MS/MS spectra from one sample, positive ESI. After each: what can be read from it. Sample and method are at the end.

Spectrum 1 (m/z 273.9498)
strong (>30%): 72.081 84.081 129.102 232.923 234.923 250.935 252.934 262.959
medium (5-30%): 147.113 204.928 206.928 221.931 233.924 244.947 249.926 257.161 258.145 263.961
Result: Reads as inorganic or metal-containing ion. Estimated probability 0.80. RT 0.2 min.

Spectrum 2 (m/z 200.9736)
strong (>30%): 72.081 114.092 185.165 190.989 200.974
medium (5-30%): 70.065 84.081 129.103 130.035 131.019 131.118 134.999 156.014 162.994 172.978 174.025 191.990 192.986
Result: Mass differences fit CO to 172.978. Formula: undetermined. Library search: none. RT 0.2 min.

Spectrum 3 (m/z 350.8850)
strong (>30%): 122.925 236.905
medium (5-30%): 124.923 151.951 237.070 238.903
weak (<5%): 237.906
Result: Reads as inorganic or metal-containing ion. Estimated probability 0.80. RT 0.2 min.

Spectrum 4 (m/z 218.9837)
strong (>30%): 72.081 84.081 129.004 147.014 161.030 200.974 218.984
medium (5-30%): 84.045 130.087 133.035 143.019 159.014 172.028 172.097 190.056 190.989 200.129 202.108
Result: Best ion formula, uncertain: C7H4N2NaO3S+. The call may need more than this one scan. Much of the strong signal is not assigned to this ion. RT 0.2 min.

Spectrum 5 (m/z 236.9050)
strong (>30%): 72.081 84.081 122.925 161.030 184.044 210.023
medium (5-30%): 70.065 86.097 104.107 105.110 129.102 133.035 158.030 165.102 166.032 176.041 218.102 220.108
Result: Formula: undetermined. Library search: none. RT 0.2 min.

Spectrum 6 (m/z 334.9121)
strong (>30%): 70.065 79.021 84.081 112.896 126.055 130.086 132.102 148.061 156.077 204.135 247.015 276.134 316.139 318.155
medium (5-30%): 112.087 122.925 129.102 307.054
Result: Reads as inorganic or metal-containing ion. A better scan would help confirm this. Estimated probability 0.78. RT 0.2 min.

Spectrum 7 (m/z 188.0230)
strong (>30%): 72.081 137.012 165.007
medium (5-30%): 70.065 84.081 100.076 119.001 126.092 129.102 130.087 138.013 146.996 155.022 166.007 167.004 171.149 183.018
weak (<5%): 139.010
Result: Formula: undetermined. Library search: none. RT 0.3 min.

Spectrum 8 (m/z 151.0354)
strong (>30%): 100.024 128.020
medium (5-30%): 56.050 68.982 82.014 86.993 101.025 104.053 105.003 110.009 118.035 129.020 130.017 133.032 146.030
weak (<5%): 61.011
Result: Likely magnesium adduct ion: MgC5H7N2O2+. Estimated probability 0.79. RT 0.3 min.
